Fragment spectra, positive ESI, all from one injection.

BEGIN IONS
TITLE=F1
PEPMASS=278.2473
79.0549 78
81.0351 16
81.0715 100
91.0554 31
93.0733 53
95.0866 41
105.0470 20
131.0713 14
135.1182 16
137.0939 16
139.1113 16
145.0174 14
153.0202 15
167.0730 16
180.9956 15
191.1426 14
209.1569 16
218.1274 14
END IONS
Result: Ion formula probably C18H32NO+. tR 172 s.
Fragment ions: m/z 79.0549 C6H7+ | m/z 81.0351 C5H5O+ | m/z 81.0715 C6H9+ | m/z 91.0554 C7H7+ | m/z 95.0866 C7H11+ | m/z 135.1182 C10H15+ | m/z 139.1113 C9H15O+

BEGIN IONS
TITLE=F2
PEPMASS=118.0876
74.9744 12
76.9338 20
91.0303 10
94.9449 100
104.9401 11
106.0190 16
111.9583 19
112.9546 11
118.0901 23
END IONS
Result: Ion formula probably C5H12NO2+. Some main peaks are unassigned, so the spectrum may be mixed. tR 395 s.

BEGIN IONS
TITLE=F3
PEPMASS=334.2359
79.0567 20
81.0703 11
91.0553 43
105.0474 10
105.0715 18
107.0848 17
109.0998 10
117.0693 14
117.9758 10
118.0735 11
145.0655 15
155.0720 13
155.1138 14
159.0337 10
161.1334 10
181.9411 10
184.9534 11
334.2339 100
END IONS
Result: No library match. Formula: undetermined. By mass alone: 79.0567 C6H7+. tR 189 s.

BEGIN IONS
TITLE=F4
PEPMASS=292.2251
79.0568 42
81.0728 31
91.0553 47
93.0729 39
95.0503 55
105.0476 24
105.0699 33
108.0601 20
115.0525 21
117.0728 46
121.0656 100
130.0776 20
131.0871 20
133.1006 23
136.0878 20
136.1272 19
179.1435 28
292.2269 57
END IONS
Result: Ion formula probably C18H30NO2+. tR 198 s.
Fragment ions: m/z 79.0568 C6H7+ | m/z 91.0553 C7H7+ | m/z 95.0503 C6H7O+ | m/z 105.0699 C8H9+ | m/z 117.0728 C9H9+ | m/z 121.0656 C8H9O+ | m/z 131.0871 C10H11+ | m/z 179.1435 C12H19O+ | m/z 292.2269 precursor

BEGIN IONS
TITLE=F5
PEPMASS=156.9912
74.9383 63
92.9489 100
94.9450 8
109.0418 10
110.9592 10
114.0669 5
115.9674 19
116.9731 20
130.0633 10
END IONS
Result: Likely inorganic or metal-containing ion. tR 222 s.

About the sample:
Sample origin: Mus musculus
Acquired on: maXis
Preparation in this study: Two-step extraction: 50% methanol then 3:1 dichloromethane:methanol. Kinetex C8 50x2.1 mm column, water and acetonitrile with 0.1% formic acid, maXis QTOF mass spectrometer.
Material: heart tissue
Health: uninfected control
Data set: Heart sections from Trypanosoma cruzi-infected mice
